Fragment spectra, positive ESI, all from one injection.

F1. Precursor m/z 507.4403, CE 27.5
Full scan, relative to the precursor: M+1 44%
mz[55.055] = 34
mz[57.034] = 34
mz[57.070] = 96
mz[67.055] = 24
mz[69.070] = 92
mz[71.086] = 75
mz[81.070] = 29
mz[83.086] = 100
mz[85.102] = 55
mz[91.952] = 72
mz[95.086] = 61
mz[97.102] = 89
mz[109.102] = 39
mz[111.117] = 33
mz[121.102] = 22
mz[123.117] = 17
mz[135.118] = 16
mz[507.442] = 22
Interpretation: Tentative formulas, best first: C32H59O4+, score 0.78. Assuming C32H59O4+: peaks explained: 83.086 C6H11+, 57.070 C4H9+. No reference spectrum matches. RT = 20.0 min

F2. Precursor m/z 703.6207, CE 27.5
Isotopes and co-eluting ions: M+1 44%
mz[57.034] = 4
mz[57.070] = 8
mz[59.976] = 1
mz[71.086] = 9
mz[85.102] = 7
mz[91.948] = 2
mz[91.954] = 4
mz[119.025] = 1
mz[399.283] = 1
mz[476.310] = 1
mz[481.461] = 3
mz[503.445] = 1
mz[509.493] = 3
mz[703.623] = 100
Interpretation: Tentative composition C43H84NaO5+. RT = 20.0 min

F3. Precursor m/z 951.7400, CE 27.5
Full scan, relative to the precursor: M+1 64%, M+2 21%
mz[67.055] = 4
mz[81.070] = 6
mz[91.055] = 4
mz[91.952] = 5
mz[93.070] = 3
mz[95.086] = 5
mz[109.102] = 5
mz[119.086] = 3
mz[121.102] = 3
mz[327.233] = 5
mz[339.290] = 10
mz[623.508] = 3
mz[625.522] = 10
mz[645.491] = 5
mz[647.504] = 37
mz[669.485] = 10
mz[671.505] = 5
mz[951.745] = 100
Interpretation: Main product ions: 109.102 C8H13+, 95.086 C7H11+, 81.070 C6H9+. Tentative composition C61H100NaO6+. RT = 20.0 min

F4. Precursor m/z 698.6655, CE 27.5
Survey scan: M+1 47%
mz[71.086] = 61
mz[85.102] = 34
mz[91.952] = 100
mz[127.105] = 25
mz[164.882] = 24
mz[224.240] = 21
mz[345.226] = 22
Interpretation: Fragments: 224.240 C15H30N+, 85.102 C6H13+, 71.086 C5H11+. Tentative composition C43H88NO5+. Some main peaks are unassigned, so the spectrum may be mixed. RT = 20.0 min

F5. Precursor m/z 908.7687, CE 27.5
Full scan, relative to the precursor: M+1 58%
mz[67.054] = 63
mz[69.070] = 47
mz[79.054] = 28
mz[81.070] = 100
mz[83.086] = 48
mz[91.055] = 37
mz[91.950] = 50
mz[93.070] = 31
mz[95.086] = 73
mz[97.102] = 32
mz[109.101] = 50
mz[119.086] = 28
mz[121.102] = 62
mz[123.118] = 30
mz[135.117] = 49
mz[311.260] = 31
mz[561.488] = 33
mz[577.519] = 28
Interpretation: Likely formula C58H98O6 ([M+NH4]+, ion C58H102NO6+). Class: Glycerolipids. This scan alone may not settle the call. RT = 20.0 min

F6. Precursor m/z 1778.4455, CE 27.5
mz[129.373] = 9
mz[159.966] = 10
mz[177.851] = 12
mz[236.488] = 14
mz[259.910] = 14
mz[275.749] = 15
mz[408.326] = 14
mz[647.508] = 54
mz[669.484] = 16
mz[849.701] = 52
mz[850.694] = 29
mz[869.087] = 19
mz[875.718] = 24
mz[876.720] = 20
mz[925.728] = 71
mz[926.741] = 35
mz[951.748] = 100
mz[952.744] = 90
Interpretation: Tentative composition C116H193O12+. This ion alone may not settle the call. Some main peaks are unassigned, so the spectrum may be mixed. RT = 20.0 min

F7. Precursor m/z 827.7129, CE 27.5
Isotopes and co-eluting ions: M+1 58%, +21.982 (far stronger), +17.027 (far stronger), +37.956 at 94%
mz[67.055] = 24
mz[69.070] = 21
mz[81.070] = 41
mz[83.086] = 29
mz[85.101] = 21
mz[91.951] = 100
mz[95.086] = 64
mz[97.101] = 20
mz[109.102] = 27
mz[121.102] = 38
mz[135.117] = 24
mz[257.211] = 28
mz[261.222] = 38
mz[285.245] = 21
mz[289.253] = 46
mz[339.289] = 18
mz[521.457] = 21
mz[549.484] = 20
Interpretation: Peaks explained: 289.253 C20H33O+, 95.086 C7H11+, 81.070 C6H9+. Tentative composition C53H95O6+. RT = 20.0 min

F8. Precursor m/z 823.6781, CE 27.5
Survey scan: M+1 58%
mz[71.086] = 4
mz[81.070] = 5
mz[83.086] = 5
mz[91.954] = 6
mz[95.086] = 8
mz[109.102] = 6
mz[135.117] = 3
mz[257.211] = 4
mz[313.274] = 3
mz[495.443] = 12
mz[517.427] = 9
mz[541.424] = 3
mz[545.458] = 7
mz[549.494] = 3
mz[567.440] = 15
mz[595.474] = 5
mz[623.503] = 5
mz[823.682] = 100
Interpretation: Fragment formulas: 567.440 C37H59O4+, 517.427 C33H57O4+, 495.443 C31H59O4+. Tentative composition C53H91O6+. RT = 20.0 min

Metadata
Organism or sample type: Mus musculus
Mass spectrometer: Thermo Q Exactive Orbitrap
Medium: linoleic acid-enriched diet
Material: blood plasma
Treatment: vehicle
Run details: sample source: Plasma; chromatography: Reversed phase; Thermo Acclaim C30 (150 x 2.1mm,3um); diet: LA
Dataset: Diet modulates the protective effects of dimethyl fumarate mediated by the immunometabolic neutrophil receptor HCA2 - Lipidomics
